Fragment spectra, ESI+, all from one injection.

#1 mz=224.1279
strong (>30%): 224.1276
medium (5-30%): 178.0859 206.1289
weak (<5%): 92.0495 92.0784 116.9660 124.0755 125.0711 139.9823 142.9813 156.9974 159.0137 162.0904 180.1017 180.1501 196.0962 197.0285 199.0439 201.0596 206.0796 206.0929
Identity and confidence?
Ion formula probably C12H18NO3+. Retention time: 6.8 min.

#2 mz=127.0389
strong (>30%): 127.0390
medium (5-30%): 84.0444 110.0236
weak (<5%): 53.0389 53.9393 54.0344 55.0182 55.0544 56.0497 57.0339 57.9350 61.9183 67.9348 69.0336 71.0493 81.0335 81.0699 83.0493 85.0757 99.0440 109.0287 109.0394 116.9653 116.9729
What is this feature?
Composition C6H7O3+; not identified further. Retention time: 6.7 min.

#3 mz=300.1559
strong (>30%): 116.0706 [C5H10NO2+] 173.0921 [C7H13N2O3+] 185.0921 [C8H13N2O3+] 199.1079 [C9H15N2O3+]
medium (5-30%): 70.0651 [C4H8N+] 84.0444 [C4H6NO+] 113.0713 [C5H9N2O+] 141.0661 [C6H9N2O2+] 157.0973 [C7H13N2O2+] 256.1287 [C11H18N3O4+] 282.1354 283.1276
weak (<5%): 56.0498 167.0812
Which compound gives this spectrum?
Likely formula C13H21N3O5 ([M+H]+, ion C13H22N3O5+). Retention time: 6.8 min.
Candidates, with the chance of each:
  15% Thr-Thr-Pro, CC(O)C(N)C(=O)NC(C(=O)N1CCCC1C(=O)O)C(C)O as [M+H-H2O]+
  4% CC=C(N)C(=O)NC(C(=O)N1CCCC1C(=O)O)C(C)O as [M+H]+ (in silico)
  81% none of these

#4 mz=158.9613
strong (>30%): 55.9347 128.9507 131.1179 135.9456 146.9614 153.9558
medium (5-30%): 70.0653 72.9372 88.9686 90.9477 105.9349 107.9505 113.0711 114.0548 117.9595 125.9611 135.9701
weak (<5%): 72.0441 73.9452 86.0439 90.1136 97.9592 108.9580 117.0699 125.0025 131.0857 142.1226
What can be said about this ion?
Reads as inorganic or metal-containing ion. Retention time: 6.9 min.

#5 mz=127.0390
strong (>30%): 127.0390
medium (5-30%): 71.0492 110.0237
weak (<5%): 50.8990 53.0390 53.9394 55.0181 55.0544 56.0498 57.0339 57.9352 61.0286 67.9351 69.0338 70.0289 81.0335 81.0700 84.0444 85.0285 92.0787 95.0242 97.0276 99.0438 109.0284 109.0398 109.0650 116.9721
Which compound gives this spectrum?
Composition C6H7O3+; not identified further. Retention time: 7.0 min.

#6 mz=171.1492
strong (>30%): 89.0709 [C3H9N2O+] 171.1492 [C9H19N2O+ (precursor)]
medium (5-30%): 72.0444 [C3H6NO+] 83.0854 [C6H11+]
weak (<5%): 55.0546 [C4H7+] 153.0656 156.0639
What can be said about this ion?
Likely formula C9H18N2O ([M+H]+, ion C9H19N2O+). Retention time: 6.9 min.
Candidates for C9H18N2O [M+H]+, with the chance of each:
  28% 3-Cyclohexyl-1,1-dimethylurea, CN(C)C(=O)NC1CCCCC1
  72% none of these

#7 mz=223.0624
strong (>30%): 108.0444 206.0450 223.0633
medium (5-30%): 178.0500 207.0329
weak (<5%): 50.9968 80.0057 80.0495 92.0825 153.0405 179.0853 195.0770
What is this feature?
Low-mass fragments fit 108.0444 C6H6NO+, 80.0495 C5H6N+. Retention time: 6.8 min.

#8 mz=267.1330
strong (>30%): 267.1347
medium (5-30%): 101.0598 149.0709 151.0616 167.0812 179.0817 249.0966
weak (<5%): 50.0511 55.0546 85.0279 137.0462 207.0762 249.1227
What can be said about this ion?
Candidate ion formulas, none certain: C13H19N2O4+ 0.56. If right, neutral C13H18N2O4, [M+H]+. Assuming C13H19N2O4+: fragment formulas: 249.1227 C13H17N2O3+, 207.0762 C10H11N2O3+, 179.0817 C9H11N2O2+, 167.0812 C8H11N2O2+, 149.0709 C8H9N2O+, 101.0598 C5H9O2+, 85.0279 C4H5O2+, 55.0546 C4H7+. Losses from the precursor: H2O to 249.1227. Retention time: 7.0 min.

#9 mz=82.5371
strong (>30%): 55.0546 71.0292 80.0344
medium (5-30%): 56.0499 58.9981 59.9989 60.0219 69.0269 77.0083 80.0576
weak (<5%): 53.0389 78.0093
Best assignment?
No confident match or formula. Retention time: 6.9 min.

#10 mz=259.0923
strong (>30%): 127.0503 [C5H7N2O2+] 130.0863 [C6H12NO2+]
medium (5-30%): 72.0807 [C4H10N+] 84.0806 [C5H10N+] 84.9517 114.0910 [C6H12NO+] 133.0498 [C5H9O4+] 142.1226 149.0709 [C8H9N2O+] 200.1273 241.1180 241.9042
Which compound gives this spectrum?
Likely formula C10H14N2O6 ([M+H]+, ion C10H15N2O6+). Retention time: 6.8 min.
Candidates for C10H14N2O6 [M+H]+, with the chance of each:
  7% 3-Methyluridine, Cn1c(=O)ccn(C2OC(CO)C(O)C2O)c1=O
  5% 5-Methyluridine, Cc1cn(C2OC(CO)C(O)C2O)c(=O)[nH]c1=O
  88% none of these

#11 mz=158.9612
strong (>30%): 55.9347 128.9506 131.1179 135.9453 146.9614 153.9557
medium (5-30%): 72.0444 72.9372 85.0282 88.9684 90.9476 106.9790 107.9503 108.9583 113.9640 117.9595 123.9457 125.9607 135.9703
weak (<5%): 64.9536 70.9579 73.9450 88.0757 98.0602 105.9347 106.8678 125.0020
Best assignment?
Reads as inorganic or metal-containing ion. Retention time: 6.8 min.

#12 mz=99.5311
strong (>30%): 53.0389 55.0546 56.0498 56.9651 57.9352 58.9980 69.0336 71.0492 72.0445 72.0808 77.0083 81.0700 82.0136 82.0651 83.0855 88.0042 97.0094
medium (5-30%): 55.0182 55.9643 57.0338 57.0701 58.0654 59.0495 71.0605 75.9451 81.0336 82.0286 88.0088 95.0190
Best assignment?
No confident match or formula. Retention time: 6.9 min.

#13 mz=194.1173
strong (>30%): 153.0407 194.1175 [C11H16NO2+ (precursor)]
medium (5-30%): 94.0651 [C6H8N+] 101.0598 [C5H9O2+] 135.0442 [C8H7O2+]
weak (<5%): 55.0545 [C4H7+] 58.0654 [C3H8N+] 69.0335 [C4H5O+] 83.0489 [C5H7O+] 86.0598 98.0596 109.0282 [C6H5O2+] 110.0344 147.1396 148.0757 [C9H10NO+] 149.0596 [C9H9O2+] 154.0249 176.0706
Identity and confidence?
Likely formula C11H15NO2 ([M+H]+, ion C11H16NO2+). Retention time: 6.8 min.
Candidates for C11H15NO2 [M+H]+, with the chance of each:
  13% 4-(Butylamino)benzoic acid, CCCCNc1ccc(C(=O)O)cc1
  87% none of these

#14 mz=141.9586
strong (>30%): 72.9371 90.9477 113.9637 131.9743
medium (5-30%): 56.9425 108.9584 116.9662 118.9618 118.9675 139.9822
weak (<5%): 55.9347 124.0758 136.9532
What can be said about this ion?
Reads as inorganic or metal-containing ion. Retention time: 6.9 min.

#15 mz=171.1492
strong (>30%): 89.0709 [C3H9N2O+] 171.1492 [C9H19N2O+ (precursor)]
medium (5-30%): 72.0444 [C3H6NO+] 83.0855 [C6H11+]
weak (<5%): 55.0545 56.9650 86.0965 156.0643
Annotation?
Likely formula C9H18N2O ([M+H]+, ion C9H19N2O+). Retention time: 6.8 min.
Candidates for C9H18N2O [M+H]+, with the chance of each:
  28% 3-Cyclohexyl-1,1-dimethylurea, CN(C)C(=O)NC1CCCCC1
  72% none of these

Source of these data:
Species: Homo sapiens
Run details: treatment: vegan diet; extract: lyophilized; material: stool; method: LC-MS/MS positive, data-dependent MS2 setting IE0
Project: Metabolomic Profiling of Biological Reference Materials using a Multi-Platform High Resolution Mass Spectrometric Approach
